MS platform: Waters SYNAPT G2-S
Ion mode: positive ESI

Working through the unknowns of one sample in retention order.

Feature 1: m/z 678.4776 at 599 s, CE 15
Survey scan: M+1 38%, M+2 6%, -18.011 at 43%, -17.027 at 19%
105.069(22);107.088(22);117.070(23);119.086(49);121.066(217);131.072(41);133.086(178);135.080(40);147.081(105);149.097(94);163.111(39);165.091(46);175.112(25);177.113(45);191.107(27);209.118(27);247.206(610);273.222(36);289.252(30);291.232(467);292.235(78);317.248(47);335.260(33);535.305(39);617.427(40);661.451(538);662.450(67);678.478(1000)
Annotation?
Likely formula C35H64O11 ([M+NH4]+, ion C35H68NO11+).
Annotated peaks: m/z 119.086 C9H11+; m/z 121.066 C8H9O+; m/z 131.072 C6H11O3+; m/z 133.086 C6H13O3+; m/z 135.080 C9H11O+; m/z 147.081 C10H11O+; m/z 149.097 C10H13O+; m/z 163.111 C11H15O+; m/z 165.091 C10H13O2+; m/z 175.112 C12H15O+; m/z 177.113 C8H17O4+; m/z 191.107 C12H15O2+; m/z 209.118 C12H17O3+; m/z 247.206 C17H27O+; m/z 273.222 C19H29O+; m/z 289.252 C20H33O+; m/z 291.232 C19H31O2+; m/z 317.248 C21H33O2+; m/z 335.260 C21H35O3+; m/z 617.427 C33H61O10+ (loss of C2H7NO); m/z 661.451 C35H65O11+ (loss of NH3); m/z 662.450 C34H64NO11+ (loss of CH4); m/z 678.478 precursor
Candidates for C35H64O11 [M+NH4]+, with the chance of each: CCCCCCCCCc1ccc(OCCOCCOCCOCCOCCOCCOCCOCCOCCOCCO)cc1 (27%); CCCCCCC(C)(C)c1ccc(OCCOCCOCCOCCOCCOCCOCCOCCOCCOCCO)cc1 (16%); CC(C)CC(C)CC(C)c1ccc(OCCOCCOCCOCCOCCOCCOCCOCCOCCOCCO)cc1 (4%); something else (53%)

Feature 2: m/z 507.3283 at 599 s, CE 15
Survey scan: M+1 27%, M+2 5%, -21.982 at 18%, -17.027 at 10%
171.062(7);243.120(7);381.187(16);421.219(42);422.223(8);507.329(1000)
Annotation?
Ion formula probably C27H48NaO7+.
Annotated peaks: m/z 171.062 C6H12NaO4+; m/z 243.120 C10H20NaO5+; m/z 381.187 C18H30NaO7+; m/z 421.219 C21H34NaO7+ (loss of C6H14); m/z 507.329 precursor

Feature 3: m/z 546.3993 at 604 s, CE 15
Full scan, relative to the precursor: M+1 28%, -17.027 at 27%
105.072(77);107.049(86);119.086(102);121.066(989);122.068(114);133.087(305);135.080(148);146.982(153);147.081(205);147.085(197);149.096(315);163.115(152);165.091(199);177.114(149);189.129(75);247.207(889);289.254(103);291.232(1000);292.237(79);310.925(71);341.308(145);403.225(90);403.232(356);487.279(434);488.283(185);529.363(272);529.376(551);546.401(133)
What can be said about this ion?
Ion formula probably C29H56NO8+.
Annotated peaks: m/z 107.049 C7H7O+; m/z 119.086 C9H11+; m/z 121.066 C8H9O+; m/z 135.080 C9H11O+; m/z 147.081 C10H11O+; m/z 149.096 C10H13O+; m/z 165.091 C10H13O2+; m/z 189.129 C13H17O+; m/z 247.207 C17H27O+; m/z 289.254 C20H33O+; m/z 291.232 C19H31O2+; m/z 341.308 C21H41O3+; m/z 403.232 C20H35O8+; m/z 529.376 C29H53O8+ (loss of NH3); m/z 546.401 precursor
Candidates for C29H52O8 [M+NH4]+, with the chance of each: CCCCCCCCCc1ccc(OCCOCCOCCOCCOCCOCCOCCO)cc1 (39%); something else (61%)
